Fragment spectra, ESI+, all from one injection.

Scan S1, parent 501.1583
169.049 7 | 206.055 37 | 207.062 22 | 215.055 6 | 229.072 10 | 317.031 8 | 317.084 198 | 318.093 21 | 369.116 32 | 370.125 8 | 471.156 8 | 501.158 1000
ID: Mass differences fit C5H8O4 to 369.116. [M+Na]+ of C20H30O13; a weak lead is COc1cc(OC)c(OC2OC(COC3OCC(O)(CO)C3O)C(O)C(O)C2O)c(OC)c1 or something close to it. (p = 0.50). Retention time: 0.8 min.

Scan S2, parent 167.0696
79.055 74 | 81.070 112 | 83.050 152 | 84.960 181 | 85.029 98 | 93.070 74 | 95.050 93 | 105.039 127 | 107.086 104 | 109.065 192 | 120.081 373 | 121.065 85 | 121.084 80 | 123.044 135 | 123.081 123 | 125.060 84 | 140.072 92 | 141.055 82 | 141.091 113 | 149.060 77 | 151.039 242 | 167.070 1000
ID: Mass differences fit H2O to 149.060, C2H2O to 125.060, CH2O2 to 121.065, C3H2O3 to 81.070. Low-mass fragments fit 123.044 C7H7O2+, 121.065 C8H9O+, 109.065 C7H9O+, 107.086 C8H11+, 95.050 C6H7O+, 85.029 C4H5O2+, 83.050 C5H7O+, 81.070 C6H9+. No formula scored well. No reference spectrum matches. Retention time: 0.7 min.

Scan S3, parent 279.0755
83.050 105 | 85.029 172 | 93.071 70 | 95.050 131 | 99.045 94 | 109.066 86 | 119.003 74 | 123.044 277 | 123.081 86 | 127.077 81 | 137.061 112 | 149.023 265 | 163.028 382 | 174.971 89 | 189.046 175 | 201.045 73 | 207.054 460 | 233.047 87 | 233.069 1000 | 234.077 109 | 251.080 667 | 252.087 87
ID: Low-mass fragments fit 85.029 C4H5O2+. No formula scored well. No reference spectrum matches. Retention time: 0.7 min.

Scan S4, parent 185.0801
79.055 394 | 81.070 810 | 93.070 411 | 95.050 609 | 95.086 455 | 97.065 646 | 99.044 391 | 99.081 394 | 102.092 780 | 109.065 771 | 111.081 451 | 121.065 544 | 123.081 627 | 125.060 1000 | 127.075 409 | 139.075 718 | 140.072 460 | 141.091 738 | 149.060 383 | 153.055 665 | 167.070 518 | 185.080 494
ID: Mass differences fit CH4O to 153.055, CO2 to 141.091, CH2O2 to 139.075, C2H4O2 to 125.060. Main product ions: 125.060 C7H9O2+, 81.070 C6H9+. Likely formula C9H12O4 ([M+H]+, ion C9H13O4+). (p = 0.78). Retention time: 0.7 min.
Possible structures for C9H12O4 [M+H]+ (probability): Vanylglycol, COc1cc(C(O)CO)ccc1O (15%); something else (85%)

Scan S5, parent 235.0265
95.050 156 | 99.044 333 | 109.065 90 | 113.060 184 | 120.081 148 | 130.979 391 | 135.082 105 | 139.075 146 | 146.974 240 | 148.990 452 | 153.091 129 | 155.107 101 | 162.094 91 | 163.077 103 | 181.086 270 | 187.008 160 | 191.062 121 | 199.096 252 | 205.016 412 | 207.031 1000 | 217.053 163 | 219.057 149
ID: Probably not a sample metabolite as such: iron adduct ion, FeC7H15O5+. This scan alone may not settle the call. (p = 0.85). Retention time: 0.7 min.

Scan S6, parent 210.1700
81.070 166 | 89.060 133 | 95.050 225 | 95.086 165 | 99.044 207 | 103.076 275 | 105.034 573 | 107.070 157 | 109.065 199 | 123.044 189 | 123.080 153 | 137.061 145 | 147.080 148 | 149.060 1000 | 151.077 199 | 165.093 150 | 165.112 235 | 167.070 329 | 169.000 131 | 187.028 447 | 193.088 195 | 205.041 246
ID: Mass differences fit C2H7N to 165.112. Low-mass fragments fit 107.070 C4H11O3+. No formula scored well. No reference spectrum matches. Retention time: 0.8 min.

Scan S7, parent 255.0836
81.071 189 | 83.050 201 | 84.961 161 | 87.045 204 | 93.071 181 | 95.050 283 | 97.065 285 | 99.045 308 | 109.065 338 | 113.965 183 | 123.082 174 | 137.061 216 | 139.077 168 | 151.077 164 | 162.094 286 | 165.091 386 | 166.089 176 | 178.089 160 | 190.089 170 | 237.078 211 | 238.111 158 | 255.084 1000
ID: The ion is C10H16NaO6+. This ion alone may not settle the call. Retention time: 0.7 min.

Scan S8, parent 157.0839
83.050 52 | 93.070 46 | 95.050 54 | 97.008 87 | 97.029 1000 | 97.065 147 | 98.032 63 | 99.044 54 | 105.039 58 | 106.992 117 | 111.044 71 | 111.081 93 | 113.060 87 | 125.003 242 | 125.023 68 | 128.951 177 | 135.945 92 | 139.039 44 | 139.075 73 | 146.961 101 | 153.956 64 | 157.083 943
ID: Tentative composition C6H14NaO3+. The call may need more than this one scan. Some main peaks are unassigned, so the spectrum may be mixed. Retention time: 0.7 min.

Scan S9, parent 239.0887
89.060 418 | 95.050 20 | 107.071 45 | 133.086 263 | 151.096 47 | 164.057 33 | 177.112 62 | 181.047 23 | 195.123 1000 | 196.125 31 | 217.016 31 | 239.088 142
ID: The ion is C10H16NaO5+. This scan alone may not settle the call. Some main peaks are unassigned, so the spectrum may be mixed. Retention time: 0.7 min.

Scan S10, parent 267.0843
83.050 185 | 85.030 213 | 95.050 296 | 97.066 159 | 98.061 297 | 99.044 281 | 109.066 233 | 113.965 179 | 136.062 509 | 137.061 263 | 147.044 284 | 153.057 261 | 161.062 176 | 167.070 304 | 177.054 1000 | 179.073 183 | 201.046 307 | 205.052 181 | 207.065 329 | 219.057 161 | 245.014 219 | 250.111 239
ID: Assigned ions: 207.065 C11H11O4+, 177.054 C10H9O3+. Tentative composition C13H15O6+. Retention time: 0.7 min.

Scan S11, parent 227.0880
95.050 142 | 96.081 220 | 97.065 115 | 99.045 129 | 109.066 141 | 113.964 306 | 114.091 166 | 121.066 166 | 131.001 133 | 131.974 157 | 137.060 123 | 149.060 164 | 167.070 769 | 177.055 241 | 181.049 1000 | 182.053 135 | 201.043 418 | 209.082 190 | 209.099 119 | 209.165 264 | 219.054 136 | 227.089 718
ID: Tentative composition C9H16NaO5+. This ion alone may not settle the call. Retention time: 0.7 min.

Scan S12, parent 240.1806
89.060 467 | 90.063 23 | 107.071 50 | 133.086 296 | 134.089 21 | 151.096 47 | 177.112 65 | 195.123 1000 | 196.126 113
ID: Mass differences fit C2H7N to 195.123. [M+NH4]+ of C10H22O5, probably 3,6,9,12-Tetraoxatetradecan-1-ol, CCOCCOCCOCCOCCO. (p = 0.73). Retention time: 0.6 min.
Possible structures for C10H22O5 [M+NH4]+ (probability): 3,6,9,12-Tetraoxatetradecan-1-ol, CCOCCOCCOCCOCCO (73%); something else (27%)

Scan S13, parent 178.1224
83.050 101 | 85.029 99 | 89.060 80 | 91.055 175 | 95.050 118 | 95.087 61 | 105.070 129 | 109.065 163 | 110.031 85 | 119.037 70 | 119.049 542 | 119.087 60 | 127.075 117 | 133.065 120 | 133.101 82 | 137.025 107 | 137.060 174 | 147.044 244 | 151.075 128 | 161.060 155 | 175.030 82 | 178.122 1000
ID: Mass differences fit C2H7N to 133.065, C3H9N to 119.049. The ion is C11H16NO+. Retention time: 0.6 min.

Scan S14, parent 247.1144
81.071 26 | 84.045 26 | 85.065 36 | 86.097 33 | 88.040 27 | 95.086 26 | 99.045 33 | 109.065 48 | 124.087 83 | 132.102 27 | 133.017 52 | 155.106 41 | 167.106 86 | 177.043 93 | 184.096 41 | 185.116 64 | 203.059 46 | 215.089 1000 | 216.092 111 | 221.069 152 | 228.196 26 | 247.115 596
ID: Mass differences fit CH4O to 215.089. Tentative composition C9H20NaO6+. This scan alone may not settle the call. (p = 0.75). Retention time: 0.8 min.

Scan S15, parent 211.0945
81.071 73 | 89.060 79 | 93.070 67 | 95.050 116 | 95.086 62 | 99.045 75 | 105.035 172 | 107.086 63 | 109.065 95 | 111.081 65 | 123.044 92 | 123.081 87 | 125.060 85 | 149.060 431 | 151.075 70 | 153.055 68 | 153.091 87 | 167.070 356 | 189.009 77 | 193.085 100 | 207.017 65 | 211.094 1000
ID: Mass differences fit H2O to 193.085. Low-mass fragments fit 111.081 C7H11O+, 99.045 C5H7O2+, 95.086 C7H11+, 89.060 C4H9O2+, 81.071 C6H9+. No formula scored well. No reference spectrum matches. Retention time: 0.7 min.

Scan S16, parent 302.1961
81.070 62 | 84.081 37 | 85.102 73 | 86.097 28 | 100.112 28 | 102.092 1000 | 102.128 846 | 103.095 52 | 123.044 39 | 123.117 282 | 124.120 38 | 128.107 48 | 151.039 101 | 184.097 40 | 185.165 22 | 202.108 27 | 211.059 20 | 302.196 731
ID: Fragment formulas: 102.128 C6H16N+, 102.092 C5H12NO+. [M+H]+ of C15H27NO5; best candidate, uncertain: CC1(C)CC(OC(=O)CCC(=O)O)CC(C)(C)N1CCO. (p = 0.67). Retention time: 0.8 min.
Possible structures for C15H27NO5 [M+H]+ (probability): CC1(C)CC(OC(=O)CCC(=O)O)CC(C)(C)N1CCO (67%); something else (33%)

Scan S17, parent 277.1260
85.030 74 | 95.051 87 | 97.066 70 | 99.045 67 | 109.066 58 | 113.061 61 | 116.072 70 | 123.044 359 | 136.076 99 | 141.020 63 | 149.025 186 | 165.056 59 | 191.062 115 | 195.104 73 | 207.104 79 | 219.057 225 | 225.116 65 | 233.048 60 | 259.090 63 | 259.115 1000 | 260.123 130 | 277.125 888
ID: Mass differences fit H2O to 259.115. Likely formula C10H22O7 ([M+Na]+, ion C10H22NaO7+). This scan alone may not settle the call. (p = 0.71). Retention time: 0.7 min.

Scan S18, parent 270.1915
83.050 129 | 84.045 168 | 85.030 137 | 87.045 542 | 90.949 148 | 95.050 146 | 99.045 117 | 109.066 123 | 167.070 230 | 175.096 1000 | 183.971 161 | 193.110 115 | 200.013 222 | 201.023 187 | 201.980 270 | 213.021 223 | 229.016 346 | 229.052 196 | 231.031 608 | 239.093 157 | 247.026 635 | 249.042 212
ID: Tentative composition C11H28NO6+. This scan alone may not settle the call. Some main peaks are unassigned, so the spectrum may be mixed. Retention time: 0.8 min.

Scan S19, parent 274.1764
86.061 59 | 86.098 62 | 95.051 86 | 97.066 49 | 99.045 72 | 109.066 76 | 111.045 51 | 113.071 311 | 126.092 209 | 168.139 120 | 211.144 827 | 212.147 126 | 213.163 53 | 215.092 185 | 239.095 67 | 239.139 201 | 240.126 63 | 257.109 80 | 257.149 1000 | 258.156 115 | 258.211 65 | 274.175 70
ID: Mass differences fit H2O + NH3 to 239.139. Likely formula C12H23N3O4 ([M+H]+, ion C12H24N3O4+). This scan alone may not settle the call. (p = 0.80). Retention time: 0.7 min.

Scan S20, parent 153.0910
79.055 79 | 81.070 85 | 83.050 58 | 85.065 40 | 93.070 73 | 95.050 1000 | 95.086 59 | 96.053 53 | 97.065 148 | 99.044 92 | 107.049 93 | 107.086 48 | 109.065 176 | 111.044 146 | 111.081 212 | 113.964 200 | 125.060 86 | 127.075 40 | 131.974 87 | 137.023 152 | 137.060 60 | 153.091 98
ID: Mass differences fit C2H2O to 111.081, C3H6 to 111.044. Assigned ions: 111.081 C7H11O+, 95.050 C6H7O+. Likely formula C9H12O2 ([M+H]+, ion C9H13O2+). (p = 0.70). Retention time: 0.6 min.

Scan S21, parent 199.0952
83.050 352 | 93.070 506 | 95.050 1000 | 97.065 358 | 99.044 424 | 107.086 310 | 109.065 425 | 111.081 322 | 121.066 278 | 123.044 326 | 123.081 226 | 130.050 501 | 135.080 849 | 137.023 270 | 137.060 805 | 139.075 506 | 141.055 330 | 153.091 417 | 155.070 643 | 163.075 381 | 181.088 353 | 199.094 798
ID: Mass differences fit 2 H2O to 163.075, CH2O2 to 153.091, C2H4O2 to 139.075. Low-mass fragments fit 130.050 C5H8NO3+, 123.044 C7H7O2+, 109.065 C7H9O+, 99.044 C5H7O2+, 97.065 C6H9O+, 95.050 C6H7O+, 93.070 C7H9+, 83.050 C5H7O+. No formula scored well. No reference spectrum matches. Retention time: 0.6 min.

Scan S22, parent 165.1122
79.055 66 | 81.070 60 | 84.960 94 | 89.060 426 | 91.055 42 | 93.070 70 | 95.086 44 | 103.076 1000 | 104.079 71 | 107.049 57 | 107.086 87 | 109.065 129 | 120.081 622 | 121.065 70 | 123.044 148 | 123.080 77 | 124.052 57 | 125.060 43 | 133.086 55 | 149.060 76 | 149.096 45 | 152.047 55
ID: Low-mass fragments fit 120.081 C8H10N+, 103.076 C5H11O2+, 89.060 C4H9O2+. No formula scored well. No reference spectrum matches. Retention time: 0.8 min.

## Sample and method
Listed for the study as a whole: Homo sapiens, environmental samples
Instrument: Orbitrap (Q-Exactive)
Preparation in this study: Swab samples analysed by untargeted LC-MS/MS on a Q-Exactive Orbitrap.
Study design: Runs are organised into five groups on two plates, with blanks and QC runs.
Sample metadata: material: swab
